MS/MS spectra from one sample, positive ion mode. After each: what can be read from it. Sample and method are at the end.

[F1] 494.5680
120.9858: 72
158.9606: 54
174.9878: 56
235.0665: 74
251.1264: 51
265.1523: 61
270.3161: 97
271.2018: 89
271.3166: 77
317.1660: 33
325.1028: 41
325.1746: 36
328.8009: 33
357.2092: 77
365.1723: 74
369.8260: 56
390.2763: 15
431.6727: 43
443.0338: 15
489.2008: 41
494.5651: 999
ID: Best ion formula, uncertain: C34H72N+. A better scan would help confirm this. Elutes at 594 s.

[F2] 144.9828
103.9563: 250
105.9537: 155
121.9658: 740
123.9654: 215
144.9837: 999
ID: Likely inorganic or metal-containing ion. (p = 0.80). Elutes at 595 s.

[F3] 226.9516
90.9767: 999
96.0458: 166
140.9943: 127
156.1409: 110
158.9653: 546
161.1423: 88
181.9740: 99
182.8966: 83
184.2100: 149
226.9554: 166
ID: Likely inorganic or metal-containing ion. (p = 0.80). Elutes at 598 s.

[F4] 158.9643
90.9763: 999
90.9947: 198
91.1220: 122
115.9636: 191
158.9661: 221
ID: Probably not a sample metabolite as such: salt cluster ion, C2H2O4Na3+. A better scan would help confirm this. (p = 0.95). Elutes at 598 s.

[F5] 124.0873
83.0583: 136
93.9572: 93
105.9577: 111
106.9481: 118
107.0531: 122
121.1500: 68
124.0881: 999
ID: Best ion formula, uncertain: C6H10N3+. A better scan would help confirm this. Elutes at 598 s.

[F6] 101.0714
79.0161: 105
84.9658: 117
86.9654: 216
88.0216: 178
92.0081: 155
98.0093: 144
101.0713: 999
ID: Best ion formula, uncertain: C4H9N2O+. A better scan would help confirm this. Elutes at 599 s.

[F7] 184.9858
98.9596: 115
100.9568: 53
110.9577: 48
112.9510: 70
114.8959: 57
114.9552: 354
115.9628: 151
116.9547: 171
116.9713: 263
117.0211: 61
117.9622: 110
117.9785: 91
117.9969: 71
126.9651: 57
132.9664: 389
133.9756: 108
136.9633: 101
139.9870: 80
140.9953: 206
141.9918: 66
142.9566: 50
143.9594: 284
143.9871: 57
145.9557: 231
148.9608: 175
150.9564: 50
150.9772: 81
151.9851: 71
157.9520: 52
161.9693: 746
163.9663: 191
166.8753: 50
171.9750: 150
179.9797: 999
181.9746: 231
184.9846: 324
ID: Likely inorganic or metal-containing ion. (p = 0.80). Elutes at 599 s.

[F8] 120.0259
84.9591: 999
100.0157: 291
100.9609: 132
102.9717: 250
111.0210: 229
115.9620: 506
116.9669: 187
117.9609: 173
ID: Likely inorganic or metal-containing ion. (p = 0.80). Elutes at 599 s.

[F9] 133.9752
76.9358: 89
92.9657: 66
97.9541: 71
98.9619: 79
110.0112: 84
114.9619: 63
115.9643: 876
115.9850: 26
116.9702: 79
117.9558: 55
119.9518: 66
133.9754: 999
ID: Likely inorganic or metal-containing ion. A better scan would help confirm this. (p = 0.74). Elutes at 599 s.

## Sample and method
Source: Homo sapiens
MS platform: maXis
Time: Week 11
Method: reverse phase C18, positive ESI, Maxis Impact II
Material: skin swab, upper back
Clinical group: healthy
Study: Lululemon clothes study
Keywords: clothes, beauty
Repository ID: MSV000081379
